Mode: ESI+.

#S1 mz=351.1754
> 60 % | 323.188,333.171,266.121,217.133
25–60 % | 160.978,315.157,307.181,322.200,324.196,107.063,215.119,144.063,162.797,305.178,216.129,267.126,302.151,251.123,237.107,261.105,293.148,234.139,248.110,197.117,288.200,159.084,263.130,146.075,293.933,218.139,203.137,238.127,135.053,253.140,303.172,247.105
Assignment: Ion formula probably C19H27O6+. The call may need more than this one scan. RT 180 s.

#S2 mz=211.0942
> 60 % | 184.088 [C11H10N3+ (HCN lost)],194.072 [C12H8N3+ (NH3 lost)]
25–60 % | 167.058,195.077,183.081,185.092,170.070 [C10H8N3+ (C2H3N lost)]
5–25 % | 168.068,140.050 [C10H6N+ (C2H5N3 lost)],171.078,153.051,185.086,145.078,209.077,205.061,147.118,121.944,166.115,114.141,141.049,158.062,186.091,68.957,92.045,143.067,105.034,132.961,166.212,71.086,101.902,193.095,197.078
Assignment: [M+H]+ of C12H10N4; a weak lead is 2,3-Phenazinediamine, Nc1cc2nc3ccccc3nc2cc1N or something close to it. This scan alone may not settle the call. (p = 0.52). RT 183 s.
Ranked candidates for C12H10N4 [M+H]+: 2,3-Phenazinediamine, Nc1cc2nc3ccccc3nc2cc1N 0.39; phenazine-2,8-diamine, Nc1ccc2nc3ccc(N)cc3nc2c1 0.04; phenazine-2,7-diamine, Nc1ccc2nc3cc(N)ccc3nc2c1 0.04; phenazine-1,3-diamine, Nc1cc(N)c2nc3ccccc3nc2c1 0.03; not listed 0.50

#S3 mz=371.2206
> 60 % | 131.059
5–25 % | 369.199,175.088,258.925,132.065,242.126,281.137,224.965,227.127,307.167,122.979,220.974,50.920,132.086,263.143,104.044,262.953,267.003,312.881,168.079,145.075,183.085,187.099 [C10H11N4+]
≤ 5 % | 140.968,98.973,105.056
Assignment: Ion formula probably C22H28N4Na+. Another ion of the same compound would help confirm this. (p = 0.73). RT 184 s.

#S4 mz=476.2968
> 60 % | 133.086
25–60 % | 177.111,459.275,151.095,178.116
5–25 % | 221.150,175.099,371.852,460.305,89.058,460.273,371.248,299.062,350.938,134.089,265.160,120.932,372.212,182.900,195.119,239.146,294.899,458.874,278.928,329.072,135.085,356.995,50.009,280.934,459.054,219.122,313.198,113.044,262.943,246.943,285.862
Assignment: Mass differences fit NH3 to 459.275. By mass alone: 89.058 C4H9O2+. Possible markers: 89.058 (polyethylene glycol unit). RT 199 s.

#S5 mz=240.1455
> 60 % | 133.075 [C8H9N2+]
25–60 % | 108.079,116.050 [C8H6N+],134.077,106.064 [C7H8N+]
5–25 % | 93.054,223.122 [C15H15N2+ (NH3 lost)],132.067,226.073,208.101,98.979,160.053,224.123,109.086,205.086,86.067,207.147,222.117,223.152,107.072,117.060,60.983,64.012,81.941,91.007,207.103,223.209,91.052,179.087 [C14H11+ (CH7N3 lost)],198.070,222.849
Assignment: [M+H]+ of C15H17N3: Ditolylguanidine, Cc1ccccc1N=C(N)Nc1ccccc1C. This scan alone may not settle the call. (p = 0.93). RT 205 s.
Ranked candidates for C15H17N3 [M+H]+: Ditolylguanidine, Cc1ccccc1N=C(N)Nc1ccccc1C 0.93; not listed 0.07

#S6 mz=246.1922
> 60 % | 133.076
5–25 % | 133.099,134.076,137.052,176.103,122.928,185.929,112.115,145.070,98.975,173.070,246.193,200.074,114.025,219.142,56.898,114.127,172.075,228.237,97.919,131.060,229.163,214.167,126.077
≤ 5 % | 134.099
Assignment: By mass alone: 114.127 C7H16N+. RT 223 s.

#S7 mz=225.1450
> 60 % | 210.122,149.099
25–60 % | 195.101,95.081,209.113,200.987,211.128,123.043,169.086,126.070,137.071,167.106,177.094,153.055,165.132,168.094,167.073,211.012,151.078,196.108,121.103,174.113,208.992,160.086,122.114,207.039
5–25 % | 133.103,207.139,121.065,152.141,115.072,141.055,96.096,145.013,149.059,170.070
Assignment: Ion formula probably C13H21O3+. This scan alone may not settle the call. RT 333 s.

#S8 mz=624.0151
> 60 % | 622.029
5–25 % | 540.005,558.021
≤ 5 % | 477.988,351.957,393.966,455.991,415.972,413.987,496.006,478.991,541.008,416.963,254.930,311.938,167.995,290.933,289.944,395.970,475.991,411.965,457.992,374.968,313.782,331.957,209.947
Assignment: Likely inorganic or metal-containing ion. This scan alone may not settle the call. (p = 0.68). RT 354 s.

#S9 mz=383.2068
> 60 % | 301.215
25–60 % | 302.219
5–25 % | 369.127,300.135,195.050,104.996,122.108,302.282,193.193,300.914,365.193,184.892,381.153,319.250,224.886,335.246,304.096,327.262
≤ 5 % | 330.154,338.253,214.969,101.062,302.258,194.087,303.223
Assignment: Tentative formulas, best first: C20H31O7+ 0.67. If right, neutral C20H30O7, [M+H]+. If C20H31O7+: peaks explained: 365.193 C20H29O6+, 195.050 C6H11O7+, 193.193 C14H25+. RT 560 s.

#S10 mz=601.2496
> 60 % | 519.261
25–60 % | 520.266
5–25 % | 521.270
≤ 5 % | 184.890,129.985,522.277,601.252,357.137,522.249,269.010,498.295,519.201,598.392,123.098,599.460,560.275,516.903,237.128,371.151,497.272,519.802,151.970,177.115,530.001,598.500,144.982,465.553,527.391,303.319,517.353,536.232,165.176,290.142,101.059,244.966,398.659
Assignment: Tentative formulas, best first: C32H38N2NaO8+ 0.11. RT 596 s.

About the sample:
Instrument: impact
Material: sea surface water
Method: injection 20 uL
Extract: C18 solid-phase filter
Title: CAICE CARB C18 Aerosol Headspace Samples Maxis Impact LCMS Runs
